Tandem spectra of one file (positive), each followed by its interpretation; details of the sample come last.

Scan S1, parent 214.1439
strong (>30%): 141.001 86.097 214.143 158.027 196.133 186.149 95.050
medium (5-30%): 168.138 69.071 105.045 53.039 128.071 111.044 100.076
Ion formula C11H20NO3+; adduct and structure open. Observed at 2.4 min.
Annotated peaks: 53.039 C4H5+ | 69.071 C5H9+ | 86.097 C5H12N+ | 95.050 C6H7O+ | 100.076 C5H10NO+ | 111.044 C6H7O2+ | 128.071 C6H10NO2+ (loss of C5H10O) | 168.138 C10H18NO+ (loss of CH2O2) | 186.149 C10H20NO2+ (loss of CO) | 196.133 C11H18NO2+ (loss of H2O) | 214.143 C11H20NO3+ (precursor)

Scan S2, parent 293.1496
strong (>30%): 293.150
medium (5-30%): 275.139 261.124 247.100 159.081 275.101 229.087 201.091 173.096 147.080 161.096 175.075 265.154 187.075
Tentative composition C15H21N2O4+. Observed at 2.5 min.
Annotated peaks: 147.080 C10H11O+ | 159.081 C11H11O+ | 161.096 C11H13O+ | 173.096 C12H13O+ | 175.075 C11H11O2+ | 187.075 C12H11O2+ | 201.091 C13H13O2+ (loss of C2H8N2O2) | 229.087 C14H13O3+ (loss of CH8N2O) | 261.124 C14H17N2O3+ (loss of CH4O) | 293.150 C15H21N2O4+ (precursor)

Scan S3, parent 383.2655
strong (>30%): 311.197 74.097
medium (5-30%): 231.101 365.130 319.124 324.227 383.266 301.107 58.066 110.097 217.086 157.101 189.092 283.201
Fragments with one fitting formula: 157.101 C12H13+, 110.097 C7H12N+, 74.097 C4H12N+. Candidate ion formulas, none certain: C19H35N4O4+, score 0.18. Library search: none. Observed at 2.5 min.

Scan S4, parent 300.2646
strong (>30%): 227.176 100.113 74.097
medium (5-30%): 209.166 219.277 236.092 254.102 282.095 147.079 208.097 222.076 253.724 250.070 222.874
Ion C16H34N3O2+, likely [M+H]+ of C16H33N3O2; structure open. This scan alone may not settle the call. Observed at 2.5 min.
Annotated peaks: 74.097 C4H12N+ | 100.113 C6H14N+ | 227.176 C12H23N2O2+ (loss of C4H11N)
Chance of each structure for C16H33N3O2 [M+H]+: CCCCNC(=O)CCCCC(=O)NCCCCCCN (in silico) (0.16) | something else (0.84)

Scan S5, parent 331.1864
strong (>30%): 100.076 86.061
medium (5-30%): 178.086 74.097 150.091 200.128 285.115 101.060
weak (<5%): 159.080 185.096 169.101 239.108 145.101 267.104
Ion C15H27N2O6+, likely [M+H]+ of C15H26N2O6; structure open. Observed at 2.5 min.
Annotated peaks: 74.097 C4H12N+ | 86.061 C4H8NO+ | 100.076 C5H10NO+ | 101.060 C5H9O2+ | 145.101 C11H13+ | 150.091 C9H12NO+ | 159.080 C11H11O+ | 169.101 C13H13+ | 178.086 C10H12NO2+ | 185.096 C13H13O+ | 200.128 C10H18NO3+

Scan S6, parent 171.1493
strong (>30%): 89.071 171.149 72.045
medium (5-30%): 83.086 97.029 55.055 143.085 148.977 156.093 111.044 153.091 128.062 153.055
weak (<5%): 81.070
Tentatively 3-Cyclohexyl-1,1-dimethylurea, CN(C)C(=O)NC1CCCCC1 (C9H18N2O, [M+H]+). Observed at 2.5 min.
Annotated peaks: 55.055 C4H7+ | 72.045 C3H6NO+ (loss of C6H13N) | 81.070 C6H9+ (loss of C3H10N2O) | 83.086 C6H11+ (loss of C3H8N2O) | 89.071 C3H9N2O+ (loss of C6H10) | 171.149 C9H19N2O+ (precursor)
Chance of each structure for C9H18N2O [M+H]+: 3-Cyclohexyl-1,1-dimethylurea, CN(C)C(=O)NC1CCCCC1 (0.63) | something else (0.37)

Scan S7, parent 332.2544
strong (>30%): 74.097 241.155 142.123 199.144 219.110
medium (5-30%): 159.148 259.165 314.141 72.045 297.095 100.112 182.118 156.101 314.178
Fragments with one fitting formula: 142.123 C8H16NO+, 100.112 C6H14N+, 74.097 C4H12N+. Candidate ion formulas, none certain: C16H34N3O4+, score 0.13. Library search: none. Observed at 2.5 min.

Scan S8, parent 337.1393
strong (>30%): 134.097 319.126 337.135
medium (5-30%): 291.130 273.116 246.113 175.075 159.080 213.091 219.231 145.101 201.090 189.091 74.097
Fragments with one fitting formula: 145.101 C11H13+, 134.097 C9H12N+, 74.097 C4H12N+. Formula: undetermined. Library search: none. Observed at 2.5 min.

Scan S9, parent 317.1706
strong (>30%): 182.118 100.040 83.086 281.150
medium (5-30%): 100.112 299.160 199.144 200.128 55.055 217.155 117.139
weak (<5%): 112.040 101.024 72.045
Likely O=C(O)CCC(=O)NCCCCCCNC(=O)CCC(=O)O (C14H24N2O6, [M+H]+). Observed at 2.6 min.
Annotated peaks: 55.055 C4H7+ | 83.086 C6H11+ | 100.040 C4H6NO2+ | 100.112 C6H14N+ | 112.040 C5H6NO2+ | 117.139 C6H17N2+ | 182.118 C10H16NO2+ | 199.144 C10H19N2O2+ | 200.128 C10H18NO3+ | 217.155 C10H21N2O3+ | 281.150 C14H21N2O4+ (loss of 2 H2O) | 299.160 C14H23N2O5+ (loss of H2O)
Chance of each structure for C14H24N2O6 [M+H]+: O=C(O)CCC(=O)NCCCCCCNC(=O)CCC(=O)O (0.71) | something else (0.29)

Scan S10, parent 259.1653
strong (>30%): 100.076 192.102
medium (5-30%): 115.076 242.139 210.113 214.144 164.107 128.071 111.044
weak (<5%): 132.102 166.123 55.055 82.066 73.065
Ion C12H23N2O4+, likely [M+H]+ of C12H22N2O4; structure open. Observed at 2.7 min.
Annotated peaks: 100.076 C5H10NO+ | 111.044 C6H7O2+ | 115.076 C6H11O2+ | 128.071 C6H10NO2+ | 132.102 C6H14NO2+ | 164.107 C10H14NO+ (loss of C2H9NO3) | 192.102 C11H14NO2+ (loss of CH9NO2) | 210.113 C11H16NO3+ (loss of CH7NO) | 214.144 C11H20NO3+ (loss of CH3NO) | 242.139 C12H20NO4+ (loss of NH3)

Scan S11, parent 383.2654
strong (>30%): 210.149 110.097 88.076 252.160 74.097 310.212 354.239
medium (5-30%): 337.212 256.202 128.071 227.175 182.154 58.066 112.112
Ion C19H35N4O4+, likely [M+H]+ of C19H34N4O4; structure open. This scan alone may not settle the call. Observed at 2.8 min.
Annotated peaks: 58.066 C3H8N+ | 74.097 C4H12N+ | 88.076 C4H10NO+ | 110.097 C7H12N+ | 112.112 C7H14N+ | 128.071 C6H10NO2+ | 182.154 C11H20NO+ | 210.149 C12H20NO2+ | 252.160 C14H22NO3+ | 337.212 C18H29N2O4+ (loss of CH6N2) | 354.239 C18H32N3O4+ (loss of CH3N)

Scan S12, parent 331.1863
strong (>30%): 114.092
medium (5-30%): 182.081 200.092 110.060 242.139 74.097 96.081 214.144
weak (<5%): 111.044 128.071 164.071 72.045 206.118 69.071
[M+H]+ of C15H26N2O6; a weak lead is O=C(O)CCCNC(=O)CCCCCC(=O)NCCCC(=O)O or something close to it. Observed at 2.8 min.
Annotated peaks: 74.097 C4H12N+ | 96.081 C6H10N+ | 110.060 C6H8NO+ | 111.044 C6H7O2+ | 114.092 C6H12NO+ | 128.071 C6H10NO2+ | 182.081 C9H12NO3+ | 200.092 C9H14NO4+ | 214.144 C11H20NO3+ | 242.139 C12H20NO4+ (loss of C3H7NO2)

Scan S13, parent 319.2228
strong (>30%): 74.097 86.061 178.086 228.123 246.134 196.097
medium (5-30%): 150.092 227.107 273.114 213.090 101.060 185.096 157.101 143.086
Tentative composition C15H31N2O5+. This spectrum alone may not be enough to confirm it. Observed at 2.8 min.

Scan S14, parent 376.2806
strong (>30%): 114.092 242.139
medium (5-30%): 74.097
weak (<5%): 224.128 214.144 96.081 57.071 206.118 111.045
Tentative composition C18H38N3O5+. This ion alone may not settle the call. Observed at 2.9 min.
Annotated peaks: 74.097 C4H12N+ | 114.092 C6H12NO+

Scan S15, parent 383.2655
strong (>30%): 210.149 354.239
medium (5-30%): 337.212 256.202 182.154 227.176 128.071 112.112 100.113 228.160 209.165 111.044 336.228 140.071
Ion C19H35N4O4+, likely [M+H]+ of C19H34N4O4; structure open. Observed at 3.0 min.
Annotated peaks: 100.113 C6H14N+ | 111.044 C6H7O2+ | 112.112 C7H14N+ | 128.071 C6H10NO2+ | 140.071 C7H10NO2+ | 182.154 C11H20NO+ | 209.165 C12H21N2O+ | 210.149 C12H20NO2+ | 227.176 C12H23N2O2+ | 228.160 C12H22NO3+ | 256.202 C13H26N3O2+

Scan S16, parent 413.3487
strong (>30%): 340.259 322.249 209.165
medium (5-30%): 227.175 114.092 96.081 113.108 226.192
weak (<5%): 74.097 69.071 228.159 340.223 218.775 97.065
Fragments with one fitting formula: 114.092 C6H12NO+, 113.108 C6H13N2+, 96.081 C6H10N+. Formula: undetermined. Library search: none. Observed at 3.1 min.

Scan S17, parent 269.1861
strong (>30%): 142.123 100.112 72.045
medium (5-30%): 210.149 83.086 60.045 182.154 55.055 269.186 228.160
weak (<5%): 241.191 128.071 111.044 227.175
Tentative composition C14H25N2O3+. Observed at 3.1 min.
Annotated peaks: 55.055 C4H7+ | 60.045 C2H6NO+ | 72.045 C3H6NO+ | 83.086 C6H11+ | 100.112 C6H14N+ | 142.123 C8H16NO+ | 182.154 C11H20NO+ (loss of C3H5NO2) | 210.149 C12H20NO2+ (loss of C2H5NO) | 228.160 C12H22NO3+ (loss of C2H3N) | 269.186 C14H25N2O3+ (precursor)

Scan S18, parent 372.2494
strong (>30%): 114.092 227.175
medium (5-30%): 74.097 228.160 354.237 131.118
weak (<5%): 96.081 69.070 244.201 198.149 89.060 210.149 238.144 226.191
Ion C18H34N3O5+, likely [M+H]+ of C18H33N3O5; structure open. Observed at 3.1 min.
Annotated peaks: 74.097 C4H12N+ | 96.081 C6H10N+ | 114.092 C6H12NO+ | 131.118 C6H15N2O+ | 227.175 C12H23N2O2+ | 228.160 C12H22NO3+

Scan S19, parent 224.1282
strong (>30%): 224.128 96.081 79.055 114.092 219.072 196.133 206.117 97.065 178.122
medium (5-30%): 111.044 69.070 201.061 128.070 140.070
Ion formula C12H18NO3+; adduct and structure open. This scan alone may not settle the call. Observed at 3.1 min.
Annotated peaks: 69.070 C5H9+ | 79.055 C6H7+ | 96.081 C6H10N+ | 97.065 C6H9O+ | 111.044 C6H7O2+ | 114.092 C6H12NO+ | 128.070 C6H10NO2+ (loss of C6H8O) | 140.070 C7H10NO2+ (loss of C5H8O) | 178.122 C11H16NO+ (loss of CH2O2) | 196.133 C11H18NO2+ (loss of CO) | 206.117 C12H16NO2+ (loss of H2O) | 224.128 C12H18NO3+ (precursor)

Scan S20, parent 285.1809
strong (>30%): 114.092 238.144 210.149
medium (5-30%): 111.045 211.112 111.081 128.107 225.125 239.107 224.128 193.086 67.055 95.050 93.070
Tentative composition C14H25N2O4+. This ion alone may not settle the call. Observed at 3.2 min.
Annotated peaks: 67.055 C5H7+ | 93.070 C7H9+ | 95.050 C6H7O+ | 111.045 C6H7O2+ | 111.081 C7H11O+ | 114.092 C6H12NO+ | 128.107 C7H14NO+ | 193.086 C11H13O3+ (loss of C3H12N2O) | 210.149 C12H20NO2+ (loss of C2H5NO2) | 224.128 C12H18NO3+ (loss of C2H7NO) | 238.144 C13H20NO3+ (loss of CH5NO)

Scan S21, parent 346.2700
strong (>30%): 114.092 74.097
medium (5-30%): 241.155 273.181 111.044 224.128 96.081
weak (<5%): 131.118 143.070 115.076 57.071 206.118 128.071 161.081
Tentative composition C17H36N3O4+. This ion alone may not settle the call. Observed at 3.2 min.
Annotated peaks: 74.097 C4H12N+ | 96.081 C6H10N+ | 111.044 C6H7O2+ | 114.092 C6H12NO+ | 131.118 C6H15N2O+ | 273.181 C13H25N2O4+ (loss of C4H11N)

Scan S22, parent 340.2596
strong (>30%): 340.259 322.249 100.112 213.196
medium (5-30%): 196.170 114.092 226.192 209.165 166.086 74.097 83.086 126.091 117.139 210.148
Ion C18H34N3O3+, likely [M+H]+ of C18H33N3O3; structure open. Observed at 3.3 min.
Annotated peaks: 74.097 C4H12N+ | 83.086 C6H11+ | 100.112 C6H14N+ | 114.092 C6H12NO+ | 117.139 C6H17N2+ | 126.091 C7H12NO+ | 166.086 C9H12NO2+ | 196.170 C12H22NO+ | 209.165 C12H21N2O+ | 213.196 C12H25N2O+ | 226.192 C12H24N3O+ | 340.259 C18H34N3O3+ (precursor)
Chance of each structure for C18H33N3O3 [M+H]+: O=C1CCCCCNC(=O)CCCCC(=O)NCCCCCCN1 (in silico) (0.17) | O=C1CCCCCNC(=O)CCCCCNC(=O)CCCCCN1 (0.12) | something else (0.71)

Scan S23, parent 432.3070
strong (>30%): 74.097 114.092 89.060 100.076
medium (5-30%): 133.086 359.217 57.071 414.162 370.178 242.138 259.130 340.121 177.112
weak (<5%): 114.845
Tentative composition C21H42N3O6+. This scan alone may not settle the call. Observed at 3.4 min.
Annotated peaks: 57.071 C4H9+ | 74.097 C4H12N+ | 100.076 C5H10NO+ | 114.092 C6H12NO+ | 259.130 C11H19N2O5+

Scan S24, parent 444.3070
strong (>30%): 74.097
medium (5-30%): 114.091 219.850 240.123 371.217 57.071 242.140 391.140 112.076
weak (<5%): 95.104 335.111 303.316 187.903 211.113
Ion C22H42N3O6+, likely [M+H]+ of C22H41N3O6; structure open. This scan alone may not settle the call. Observed at 3.4 min.
Annotated peaks: 57.071 C4H9+ | 74.097 C4H12N+ | 112.076 C6H10NO+ | 114.091 C6H12NO+ | 211.113 C15H15O+ | 240.123 C12H18NO4+ | 242.140 C12H20NO4+

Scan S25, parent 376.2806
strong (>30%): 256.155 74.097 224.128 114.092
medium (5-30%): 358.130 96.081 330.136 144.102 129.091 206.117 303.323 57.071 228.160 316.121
Fragments with one fitting formula: 144.102 C7H14NO2+, 129.091 C7H13O2+, 114.092 C6H12NO+, 96.081 C6H10N+, 74.097 C4H12N+. Candidate ion formulas, none certain: C18H38N3O5+, score 0.18. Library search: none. Observed at 3.4 min.

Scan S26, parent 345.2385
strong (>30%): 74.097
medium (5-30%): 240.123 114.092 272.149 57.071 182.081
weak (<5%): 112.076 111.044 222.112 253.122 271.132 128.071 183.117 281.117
Tentative composition C17H33N2O5+. Observed at 3.5 min.
Annotated peaks: 57.071 C4H9+ | 74.097 C4H12N+ | 111.044 C6H7O2+ | 112.076 C6H10NO+ | 114.092 C6H12NO+ | 182.081 C9H12NO3+ | 272.149 C13H22NO5+ (loss of C4H11N)
Chance of each structure for C17H32N2O5 [M+H]+: CC(C)(C)OC(=O)NCCCCCC(=O)NCCCCCC(=O)O (0.13) | something else (0.87)

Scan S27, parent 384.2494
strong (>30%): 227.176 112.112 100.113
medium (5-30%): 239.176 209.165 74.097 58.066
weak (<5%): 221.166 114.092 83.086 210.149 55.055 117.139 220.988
Tentative composition C19H34N3O5+. This scan alone may not settle the call. Observed at 3.5 min.
Annotated peaks: 58.066 C3H8N+ | 74.097 C4H12N+ | 100.113 C6H14N+ | 112.112 C7H14N+ | 209.165 C12H21N2O+ | 221.166 C13H21N2O+ | 227.176 C12H23N2O2+ | 239.176 C13H23N2O2+

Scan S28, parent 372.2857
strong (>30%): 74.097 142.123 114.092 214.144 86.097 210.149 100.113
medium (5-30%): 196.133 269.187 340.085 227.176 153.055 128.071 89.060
Tentative composition C19H38N3O4+. This spectrum alone may not be enough to confirm it. Observed at 3.5 min.
Annotated peaks: 74.097 C4H12N+ | 86.097 C5H12N+ | 100.113 C6H14N+ | 114.092 C6H12NO+ | 128.071 C6H10NO2+ | 142.123 C8H16NO+ | 153.055 C8H9O3+ | 196.133 C11H18NO2+ | 210.149 C12H20NO2+ | 214.144 C11H20NO3+ | 227.176 C12H23N2O2+ | 269.187 C14H25N2O3+

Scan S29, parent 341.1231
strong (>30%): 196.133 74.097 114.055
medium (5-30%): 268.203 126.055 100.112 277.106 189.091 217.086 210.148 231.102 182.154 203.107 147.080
Fragments with one fitting formula: 114.055 C5H8NO2+, 100.112 C6H14N+, 74.097 C4H12N+. Formula: undetermined. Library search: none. Observed at 3.5 min.

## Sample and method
Source given for the study: environmental samples
MS platform: Q Exactive HF
Preparation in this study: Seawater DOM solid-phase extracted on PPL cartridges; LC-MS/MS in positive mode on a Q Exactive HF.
Sample metadata: method: LC-MS/MS positive mode, Q Exactive HF; extract: PPL solid-phase extraction; material: seawater dissolved organic matter; setting: incubation experiment E2
Title: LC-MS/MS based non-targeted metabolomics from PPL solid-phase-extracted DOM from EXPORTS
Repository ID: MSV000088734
